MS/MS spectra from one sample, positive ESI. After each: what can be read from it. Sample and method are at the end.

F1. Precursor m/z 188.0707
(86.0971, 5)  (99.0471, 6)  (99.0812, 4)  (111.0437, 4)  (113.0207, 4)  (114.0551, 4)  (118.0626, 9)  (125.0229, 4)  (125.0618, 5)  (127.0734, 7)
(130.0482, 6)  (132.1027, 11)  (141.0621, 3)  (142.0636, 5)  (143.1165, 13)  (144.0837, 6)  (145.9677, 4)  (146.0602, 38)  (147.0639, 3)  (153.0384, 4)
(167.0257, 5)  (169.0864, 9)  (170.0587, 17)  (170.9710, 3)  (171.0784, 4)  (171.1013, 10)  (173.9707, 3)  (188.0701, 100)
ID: Composition C11H10NO2+; not identified further. It comes off at 0.8 min.

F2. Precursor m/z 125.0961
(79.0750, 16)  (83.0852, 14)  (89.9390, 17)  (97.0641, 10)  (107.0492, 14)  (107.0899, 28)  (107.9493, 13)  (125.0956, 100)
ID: Composition C8H13O+; not identified further. It comes off at 1.0 min.

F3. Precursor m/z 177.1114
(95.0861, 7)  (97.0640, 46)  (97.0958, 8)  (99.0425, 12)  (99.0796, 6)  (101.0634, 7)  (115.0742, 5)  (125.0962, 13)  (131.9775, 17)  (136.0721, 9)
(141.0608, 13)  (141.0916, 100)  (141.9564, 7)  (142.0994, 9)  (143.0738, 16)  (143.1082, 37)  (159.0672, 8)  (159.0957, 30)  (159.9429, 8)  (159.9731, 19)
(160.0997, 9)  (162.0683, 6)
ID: Composition C8H17O4+; not identified further. This scan alone may not settle the call. It comes off at 1.0 min.

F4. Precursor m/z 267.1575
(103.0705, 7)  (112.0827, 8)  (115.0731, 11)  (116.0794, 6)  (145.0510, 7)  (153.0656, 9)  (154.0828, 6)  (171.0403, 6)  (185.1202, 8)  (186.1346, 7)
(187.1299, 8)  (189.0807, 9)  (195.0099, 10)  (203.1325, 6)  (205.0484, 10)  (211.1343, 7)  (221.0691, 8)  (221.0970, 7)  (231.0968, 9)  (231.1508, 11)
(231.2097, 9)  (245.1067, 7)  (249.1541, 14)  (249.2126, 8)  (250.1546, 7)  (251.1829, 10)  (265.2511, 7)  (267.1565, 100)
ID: Tentative composition C15H23O4+. This scan alone may not settle the call. It comes off at 1.0 min.

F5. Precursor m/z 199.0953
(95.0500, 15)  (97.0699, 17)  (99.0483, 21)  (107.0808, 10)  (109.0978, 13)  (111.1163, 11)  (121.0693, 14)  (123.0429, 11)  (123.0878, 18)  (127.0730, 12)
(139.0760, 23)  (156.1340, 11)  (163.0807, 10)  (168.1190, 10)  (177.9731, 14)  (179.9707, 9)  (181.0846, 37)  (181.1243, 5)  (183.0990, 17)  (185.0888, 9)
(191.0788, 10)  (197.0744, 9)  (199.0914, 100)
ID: Losses from the precursor: H2O to 181.0846. By mass alone: 111.1163 C8H15+, 107.0808 C3H11N2O2+. No formula scored well. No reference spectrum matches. It comes off at 1.0 min.

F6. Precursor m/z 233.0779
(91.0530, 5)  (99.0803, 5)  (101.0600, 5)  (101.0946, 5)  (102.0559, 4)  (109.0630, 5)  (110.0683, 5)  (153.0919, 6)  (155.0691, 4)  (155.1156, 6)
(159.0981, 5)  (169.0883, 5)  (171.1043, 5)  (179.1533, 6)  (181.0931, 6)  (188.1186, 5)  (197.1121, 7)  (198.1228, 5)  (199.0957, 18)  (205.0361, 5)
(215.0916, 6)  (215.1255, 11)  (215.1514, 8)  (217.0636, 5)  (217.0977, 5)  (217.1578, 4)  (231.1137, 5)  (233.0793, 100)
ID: By mass alone: 153.0919 C9H13O2+, 102.0559 C4H8NO2+. No formula scored well. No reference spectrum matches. It comes off at 1.0 min.

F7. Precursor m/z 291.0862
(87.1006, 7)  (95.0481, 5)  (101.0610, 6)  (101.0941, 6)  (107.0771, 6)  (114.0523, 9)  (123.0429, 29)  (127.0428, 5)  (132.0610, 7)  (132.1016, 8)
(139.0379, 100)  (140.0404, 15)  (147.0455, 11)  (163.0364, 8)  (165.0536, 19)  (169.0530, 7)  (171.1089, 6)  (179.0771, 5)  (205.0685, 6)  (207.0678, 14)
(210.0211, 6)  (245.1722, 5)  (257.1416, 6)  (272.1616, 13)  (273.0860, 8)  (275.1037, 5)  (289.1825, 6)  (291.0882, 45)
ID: Tentatively epicatechin, Oc1cc(O)c2c(c1)OC(c1ccc(O)c(O)c1)C(O)C2 or a related isomer (C15H14O6, [M+H]+). Class: Flavonoids. It comes off at 0.9 min.
Peaks: 95.0481 C6H7O+ (loss of C9H8O5) | 123.0429 C7H7O2+ (loss of C8H8O4) | 139.0379 C7H7O3+ (loss of C8H8O3) | 165.0536 C9H9O3+ (loss of C6H6O3) | 291.0882 C15H15O6+ (precursor)
Ranked candidates for C15H14O6 [M+H]+: epicatechin, Oc1cc(O)c2c(c1)OC(c1ccc(O)c(O)c1)C(O)C2, p=26% | O=C1C=CC(C2Oc3cc(O)cc(O)c3CC2O)CC1=O, p=4% | 3`,4,4`,5,7-Pentahydroxyflavan, Oc1cc(O)c2c(c1)OC(c1ccc(O)c(O)c1)CC2O, p=4% | other, p=66%

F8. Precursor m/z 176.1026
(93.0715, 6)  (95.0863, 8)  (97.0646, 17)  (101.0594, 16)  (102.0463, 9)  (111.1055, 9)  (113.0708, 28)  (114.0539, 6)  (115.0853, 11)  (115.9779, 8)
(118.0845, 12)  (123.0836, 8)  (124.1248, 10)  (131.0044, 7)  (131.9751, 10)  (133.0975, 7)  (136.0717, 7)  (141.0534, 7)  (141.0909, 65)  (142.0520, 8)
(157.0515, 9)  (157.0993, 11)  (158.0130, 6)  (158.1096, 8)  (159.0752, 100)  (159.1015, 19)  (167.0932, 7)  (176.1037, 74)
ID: C6H14N3O3+; most likely C6H13N3O3 as [M+H]+. No structure assigned. This scan alone may not settle the call. It comes off at 0.9 min.
Peaks: 101.0594 C5H9O2+ (loss of CH5N3O) | 113.0708 C5H9N2O+ (loss of CH5NO2) | 114.0539 C5H8NO2+ (loss of CH6N2O) | 115.0853 C5H11N2O+ (loss of CH3NO2) | 133.0975 C5H13N2O2+ (loss of HNCO) | 136.0717 C3H10N3O3+ (loss of C3H4) | 159.0752 C6H11N2O3+ (loss of NH3) | 176.1037 C6H14N3O3+ (precursor)

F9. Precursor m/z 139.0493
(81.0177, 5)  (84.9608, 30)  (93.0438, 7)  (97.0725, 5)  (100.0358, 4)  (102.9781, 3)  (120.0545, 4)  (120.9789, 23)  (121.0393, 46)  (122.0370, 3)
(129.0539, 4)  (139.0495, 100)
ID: Composition C6H7N2O2+; not identified further. This scan alone may not settle the call. It comes off at 0.9 min.

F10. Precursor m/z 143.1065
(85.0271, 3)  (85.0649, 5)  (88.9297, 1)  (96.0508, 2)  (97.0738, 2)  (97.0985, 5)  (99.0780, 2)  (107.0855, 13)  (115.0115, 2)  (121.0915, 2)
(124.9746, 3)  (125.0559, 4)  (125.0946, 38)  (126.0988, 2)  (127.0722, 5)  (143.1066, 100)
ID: C8H15O2+; most likely C8H14O2 as [M+H]+. No structure assigned. This scan alone may not settle the call. It comes off at 0.9 min.
Peaks: 85.0271 C4H5O2+ (loss of C4H10) | 85.0649 C5H9O+ (loss of C3H6O) | 107.0855 C8H11+ (loss of 2 H2O) | 125.0946 C8H13O+ (loss of H2O) | 143.1066 C8H15O2+ (precursor)
Ranked candidates for C8H14O2 [M+H]+: 3-hydroxy-2,2,3-trimethylcyclopentan-1-one, CC1(O)CCC(=O)C1(C)C, p=13% | CCCC1CCCC(=O)O1, p=10% | 1,5-dimethyl-6,7-dioxabicyclo[3.2.1]octane, CC12CCCC(C)(C1)OO2, p=6% | gamma-Octanolactone, CCCCC1CCC(=O)O1, p=4% | other, p=67%

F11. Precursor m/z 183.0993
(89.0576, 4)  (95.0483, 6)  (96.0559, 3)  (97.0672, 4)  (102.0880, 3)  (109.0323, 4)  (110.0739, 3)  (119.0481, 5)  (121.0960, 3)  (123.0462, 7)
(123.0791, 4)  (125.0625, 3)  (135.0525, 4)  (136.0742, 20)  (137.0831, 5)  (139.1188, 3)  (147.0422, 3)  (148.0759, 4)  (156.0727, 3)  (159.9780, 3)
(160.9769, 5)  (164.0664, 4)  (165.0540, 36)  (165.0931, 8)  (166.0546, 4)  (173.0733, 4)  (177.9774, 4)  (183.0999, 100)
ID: Losses from the precursor: C2H4O2 to 123.0791. No formula scored well. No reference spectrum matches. It comes off at 0.8 min.

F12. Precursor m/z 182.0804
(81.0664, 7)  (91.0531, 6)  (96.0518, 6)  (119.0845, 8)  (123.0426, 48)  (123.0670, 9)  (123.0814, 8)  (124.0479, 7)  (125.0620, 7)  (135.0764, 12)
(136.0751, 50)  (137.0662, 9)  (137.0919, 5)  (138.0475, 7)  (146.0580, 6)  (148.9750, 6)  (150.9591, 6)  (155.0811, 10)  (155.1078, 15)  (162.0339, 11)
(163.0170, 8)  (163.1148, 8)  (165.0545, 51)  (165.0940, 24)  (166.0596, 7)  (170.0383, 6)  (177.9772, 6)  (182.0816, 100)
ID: C9H12NO3+; most likely C9H11NO3 as [M+H]+. No structure assigned. It comes off at 0.8 min.

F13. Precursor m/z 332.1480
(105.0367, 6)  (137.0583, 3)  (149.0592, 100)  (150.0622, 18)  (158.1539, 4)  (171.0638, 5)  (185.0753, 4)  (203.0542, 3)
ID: Tentatively Diethylene glycol dibenzoate, O=C(OCCOCCOC(=O)c1ccccc1)c1ccccc1 or a related isomer (C18H18O5, [M+NH4]+). It comes off at 0.9 min.
Peaks: 149.0592 C9H9O2+ (loss of C9H13NO3) | 171.0638 C8H11O4+ (loss of C10H11NO)
Ranked candidates for C18H18O5 [M+NH4]+: Diethylene glycol dibenzoate, O=C(OCCOCCOC(=O)c1ccccc1)c1ccccc1, p=37% | other, p=63%

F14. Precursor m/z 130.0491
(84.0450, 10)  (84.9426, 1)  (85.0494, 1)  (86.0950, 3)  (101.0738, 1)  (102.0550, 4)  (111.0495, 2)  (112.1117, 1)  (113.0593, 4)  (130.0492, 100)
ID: C5H8NO3+; most likely C5H7NO3 as [M+H]+. No structure assigned. It comes off at 0.9 min.
Peaks: 84.0450 C4H6NO+ (loss of CH2O2) | 102.0550 C4H8NO2+ (loss of CO) | 130.0492 C5H8NO3+ (precursor)
Ranked candidates for C5H7NO3 [M+H]+: 1-Pyrroline-4-hydroxy-2-carboxylate, O=C(O)C1=NCC(O)C1, p=12% | 4-Oxoproline, O=C1CNC(C(=O)O)C1, p=4% | other, p=84%

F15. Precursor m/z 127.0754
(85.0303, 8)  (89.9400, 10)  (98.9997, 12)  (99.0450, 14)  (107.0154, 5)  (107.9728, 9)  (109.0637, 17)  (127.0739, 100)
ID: C7H11O2+; most likely C7H10O2 as [M+H]+. No structure assigned. It comes off at 0.9 min.

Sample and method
Species named by the depositors: Homo sapiens
MS platform: maXis
Preparation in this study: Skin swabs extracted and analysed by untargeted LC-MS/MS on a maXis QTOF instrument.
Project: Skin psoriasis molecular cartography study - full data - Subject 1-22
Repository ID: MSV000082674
